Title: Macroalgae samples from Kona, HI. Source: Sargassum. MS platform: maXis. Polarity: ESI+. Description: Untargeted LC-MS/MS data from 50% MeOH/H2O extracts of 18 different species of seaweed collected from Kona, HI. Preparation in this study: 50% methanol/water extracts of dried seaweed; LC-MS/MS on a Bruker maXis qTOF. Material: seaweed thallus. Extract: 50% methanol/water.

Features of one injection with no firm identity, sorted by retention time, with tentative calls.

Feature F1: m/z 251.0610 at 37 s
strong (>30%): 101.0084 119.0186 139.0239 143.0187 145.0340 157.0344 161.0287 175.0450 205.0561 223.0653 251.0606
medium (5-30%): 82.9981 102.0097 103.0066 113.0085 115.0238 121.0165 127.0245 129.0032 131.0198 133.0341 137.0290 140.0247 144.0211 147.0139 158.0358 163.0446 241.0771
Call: Mass differences fit CO to 223.0653, CH2O2 to 205.0561, C5H8O4 to 119.0186.

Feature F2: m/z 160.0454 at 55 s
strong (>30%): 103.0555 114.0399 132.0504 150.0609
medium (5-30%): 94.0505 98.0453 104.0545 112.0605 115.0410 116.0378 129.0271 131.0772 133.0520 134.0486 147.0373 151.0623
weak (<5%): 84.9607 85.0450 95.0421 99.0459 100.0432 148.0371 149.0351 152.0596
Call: Mass differences fit CO to 132.0504, CH2O2 to 114.0399.

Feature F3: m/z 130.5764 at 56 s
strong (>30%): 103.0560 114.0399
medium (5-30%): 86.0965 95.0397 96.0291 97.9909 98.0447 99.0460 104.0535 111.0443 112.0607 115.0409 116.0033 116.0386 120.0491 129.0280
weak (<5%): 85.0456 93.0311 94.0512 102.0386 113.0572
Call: No confident match or formula.

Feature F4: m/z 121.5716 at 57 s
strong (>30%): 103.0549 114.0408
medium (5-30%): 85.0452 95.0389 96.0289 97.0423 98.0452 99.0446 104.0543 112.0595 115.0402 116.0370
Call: No confident match or formula.

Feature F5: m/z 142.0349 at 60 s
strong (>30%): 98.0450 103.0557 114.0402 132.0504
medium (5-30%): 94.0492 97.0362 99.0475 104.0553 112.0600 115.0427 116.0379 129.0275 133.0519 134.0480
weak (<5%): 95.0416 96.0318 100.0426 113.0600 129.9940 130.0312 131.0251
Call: Mass differences fit CO to 114.0402, CO2 to 98.0450.

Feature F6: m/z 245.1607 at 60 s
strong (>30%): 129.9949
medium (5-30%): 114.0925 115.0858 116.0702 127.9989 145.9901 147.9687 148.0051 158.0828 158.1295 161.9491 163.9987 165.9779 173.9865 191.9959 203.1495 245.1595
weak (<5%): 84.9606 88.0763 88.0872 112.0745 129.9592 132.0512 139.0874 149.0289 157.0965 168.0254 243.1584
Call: Fragments with one fitting formula: 116.0702 C5H10NO2+, 115.0858 C5H11N2O+.

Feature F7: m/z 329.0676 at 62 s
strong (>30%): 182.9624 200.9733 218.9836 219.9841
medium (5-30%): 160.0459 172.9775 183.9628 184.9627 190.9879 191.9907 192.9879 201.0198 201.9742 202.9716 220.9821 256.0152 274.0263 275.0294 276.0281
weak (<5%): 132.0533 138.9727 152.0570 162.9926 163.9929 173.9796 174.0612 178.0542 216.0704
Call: Reads as inorganic or metal-containing ion. Confidence 0.80.

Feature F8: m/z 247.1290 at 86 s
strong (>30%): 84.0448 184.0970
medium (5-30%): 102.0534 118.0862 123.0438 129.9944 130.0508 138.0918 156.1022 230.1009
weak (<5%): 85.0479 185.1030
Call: Tentatively gamma-glutamylvaline, CC(C)C(NC(=O)CCC(N)C(=O)O)C(=O)O (C10H18N2O5, [M+H]+). Likely class: Carboxylic acids and derivatives. Confidence 0.55.
Candidates for C10H18N2O5 [M+H]+, with the chance of each: gamma-glutamylvaline, CC(C)C(NC(=O)CCC(N)C(=O)O)C(=O)O, p=0.55; 2-amino-5-[[(1S)-1-carboxybutyl]amino]-5-oxopentanoic acid, CCCC(NC(=O)CCC(N)C(=O)O)C(=O)O, p=0.04; H-glu-val-oh, CC(C)C(NC(=O)C(N)CCC(=O)O)C(=O)O, p=0.03; something else, p=0.38

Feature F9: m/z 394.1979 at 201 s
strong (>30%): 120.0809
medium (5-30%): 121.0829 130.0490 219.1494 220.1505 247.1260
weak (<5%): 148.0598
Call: Tentatively Val-Phe-Glu, CC(C)C(N)C(=O)NC(Cc1ccccc1)C(=O)NC(CCC(=O)O)C(=O)O or a related isomer (C19H27N3O6, [M+H]+). Likely class: Polypeptides. Confidence 0.67.
Candidates for C19H27N3O6 [M+H]+, with the chance of each: Val-Phe-Glu, CC(C)C(N)C(=O)NC(Cc1ccccc1)C(=O)NC(CCC(=O)O)C(=O)O, p=0.67; Phe-Val-Glu, CC(C)C(NC(=O)C(N)Cc1ccccc1)C(=O)NC(CCC(=O)O)C(=O)O, p=0.04; something else, p=0.29

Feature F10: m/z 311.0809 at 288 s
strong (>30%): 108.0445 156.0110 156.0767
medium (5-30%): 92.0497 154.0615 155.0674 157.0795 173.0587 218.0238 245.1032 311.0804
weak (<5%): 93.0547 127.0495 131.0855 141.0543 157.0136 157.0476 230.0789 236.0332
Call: Likely Sulfadimethoxine, COc1cc(NS(=O)(=O)c2ccc(N)cc2)nc(OC)n1 (C12H14N4O4S, [M+H]+). Likely class: Benzene and substituted derivatives. Confidence 0.79.
Candidates for C12H14N4O4S [M+H]+, with the chance of each: Sulfadimethoxine, COc1cc(NS(=O)(=O)c2ccc(N)cc2)nc(OC)n1, p=0.79; sulphamoprine, COc1cc(OC)nc(NS(=O)(=O)c2ccc(N)cc2)n1, p=0.09; Sulfadoxine, COc1ncnc(NS(=O)(=O)c2ccc(N)cc2)c1OC, p=0.05; something else, p=0.07

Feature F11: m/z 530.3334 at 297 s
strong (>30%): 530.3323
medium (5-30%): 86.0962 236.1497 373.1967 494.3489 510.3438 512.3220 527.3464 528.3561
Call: Mass differences fit H2O to 512.3220. Fragments with one fitting formula: 86.0962 C5H12N+.

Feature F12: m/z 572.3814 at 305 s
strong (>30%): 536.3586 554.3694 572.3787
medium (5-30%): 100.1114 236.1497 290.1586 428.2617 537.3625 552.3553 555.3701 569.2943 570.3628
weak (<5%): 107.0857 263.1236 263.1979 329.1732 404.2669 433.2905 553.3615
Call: Mass differences fit H2O to 554.3694, 2 H2O to 536.3586. Fragments with one fitting formula: 107.0857 C8H11+, 100.1114 C6H14N+.

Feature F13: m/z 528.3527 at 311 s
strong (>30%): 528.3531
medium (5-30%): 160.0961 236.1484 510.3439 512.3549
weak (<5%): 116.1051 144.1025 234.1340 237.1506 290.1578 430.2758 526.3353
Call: Best ion formula, uncertain: C28H50NO8+. A better scan would help confirm this. Confidence 0.66.

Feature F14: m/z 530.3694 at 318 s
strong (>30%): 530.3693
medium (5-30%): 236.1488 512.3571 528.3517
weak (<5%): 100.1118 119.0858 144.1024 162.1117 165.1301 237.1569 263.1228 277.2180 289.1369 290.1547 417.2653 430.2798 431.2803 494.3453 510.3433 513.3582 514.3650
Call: Likely formula C28H51NO8 ([M+H]+, ion C28H52NO8+). A better scan would help confirm this. Confidence 0.88.

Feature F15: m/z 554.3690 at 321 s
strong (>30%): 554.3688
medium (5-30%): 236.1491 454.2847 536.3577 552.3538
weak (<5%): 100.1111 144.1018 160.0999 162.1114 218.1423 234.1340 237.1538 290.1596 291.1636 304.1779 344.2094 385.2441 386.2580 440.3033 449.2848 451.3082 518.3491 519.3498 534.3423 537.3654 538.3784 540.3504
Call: Mass differences fit H2O to 536.3577, 2 H2O to 518.3491. Fragments with one fitting formula: 144.1018 C7H14NO2+.

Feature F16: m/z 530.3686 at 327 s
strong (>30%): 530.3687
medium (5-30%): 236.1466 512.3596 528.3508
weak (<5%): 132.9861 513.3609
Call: Ion formula C28H52NO8+; adduct and structure open. A better scan would help confirm this.

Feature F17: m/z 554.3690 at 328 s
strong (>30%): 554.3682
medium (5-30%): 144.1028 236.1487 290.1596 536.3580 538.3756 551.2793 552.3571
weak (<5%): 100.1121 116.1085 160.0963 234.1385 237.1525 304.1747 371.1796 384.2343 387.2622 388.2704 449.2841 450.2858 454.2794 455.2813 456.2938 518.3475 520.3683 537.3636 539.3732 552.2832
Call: Tentative formulas, best first: C30H52NO8+ 0.89. If right, neutral C30H51NO8, [M+H]+. Mass differences fit H2O to 536.3580. Fragments with one fitting formula: 100.1121 C6H14N+.

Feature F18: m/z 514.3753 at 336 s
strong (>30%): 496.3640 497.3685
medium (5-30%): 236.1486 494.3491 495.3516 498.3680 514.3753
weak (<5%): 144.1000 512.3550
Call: Best ion formula, uncertain: C28H52NO7+. Confidence 0.60.

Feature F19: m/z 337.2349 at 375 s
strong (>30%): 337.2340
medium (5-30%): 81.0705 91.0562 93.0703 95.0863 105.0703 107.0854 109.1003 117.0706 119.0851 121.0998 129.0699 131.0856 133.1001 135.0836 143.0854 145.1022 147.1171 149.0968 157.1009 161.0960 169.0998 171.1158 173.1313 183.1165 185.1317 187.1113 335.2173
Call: Fragments with one fitting formula: 131.0856 C10H11+, 119.0851 C9H11+, 93.0703 C7H9+.
